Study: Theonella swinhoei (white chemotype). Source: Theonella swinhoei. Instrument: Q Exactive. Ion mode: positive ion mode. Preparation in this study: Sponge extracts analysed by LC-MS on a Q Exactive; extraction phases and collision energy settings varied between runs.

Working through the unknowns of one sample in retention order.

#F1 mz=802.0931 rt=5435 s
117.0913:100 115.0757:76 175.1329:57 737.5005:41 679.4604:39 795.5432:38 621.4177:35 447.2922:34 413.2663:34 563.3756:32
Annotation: Fragments with one fitting formula: 117.0913 C6H13O2+, 115.0757 C6H11O2+.

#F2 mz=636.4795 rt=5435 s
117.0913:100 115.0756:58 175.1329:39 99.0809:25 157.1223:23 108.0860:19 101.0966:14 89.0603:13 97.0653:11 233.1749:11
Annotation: Fragments with one fitting formula: 117.0913 C6H13O2+, 115.0756 C6H11O2+, 101.0966 C6H13O+, 99.0809 C6H11O+, 97.0653 C6H9O+, 89.0603 C4H9O2+.

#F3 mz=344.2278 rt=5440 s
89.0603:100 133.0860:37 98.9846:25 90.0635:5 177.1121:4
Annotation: Fragments with one fitting formula: 89.0603 C4H9O2+. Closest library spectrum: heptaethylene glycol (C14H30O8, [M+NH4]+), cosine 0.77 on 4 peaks; too weak to name it.

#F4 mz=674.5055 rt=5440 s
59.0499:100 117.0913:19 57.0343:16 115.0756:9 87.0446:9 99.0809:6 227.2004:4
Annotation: Fragments with one fitting formula: 117.0913 C6H13O2+, 115.0756 C6H11O2+, 99.0809 C6H11O+, 87.0446 C4H7O2+, 59.0499 C3H7O+, 57.0343 C3H5O+.

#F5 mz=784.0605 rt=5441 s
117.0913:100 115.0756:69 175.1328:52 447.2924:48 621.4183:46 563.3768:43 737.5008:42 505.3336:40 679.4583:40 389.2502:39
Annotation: Fragments with one fitting formula: 117.0913 C6H13O2+, 115.0756 C6H11O2+.

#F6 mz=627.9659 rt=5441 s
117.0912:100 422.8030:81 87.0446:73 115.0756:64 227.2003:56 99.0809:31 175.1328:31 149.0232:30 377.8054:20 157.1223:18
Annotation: Fragments with one fitting formula: 117.0912 C6H13O2+, 115.0756 C6H11O2+, 99.0809 C6H11O+, 87.0446 C4H7O2+.

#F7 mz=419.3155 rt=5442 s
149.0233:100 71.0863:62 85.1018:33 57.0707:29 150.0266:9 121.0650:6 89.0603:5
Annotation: Fragments with one fitting formula: 85.1018 C6H13+, 71.0863 C5H11+, 57.0707 C4H9+. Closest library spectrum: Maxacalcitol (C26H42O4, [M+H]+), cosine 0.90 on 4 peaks; too weak to name it.

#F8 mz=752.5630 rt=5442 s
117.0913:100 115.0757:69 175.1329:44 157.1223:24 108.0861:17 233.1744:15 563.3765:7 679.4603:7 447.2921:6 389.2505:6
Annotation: Fragments with one fitting formula: 117.0913 C6H13O2+, 115.0757 C6H11O2+.
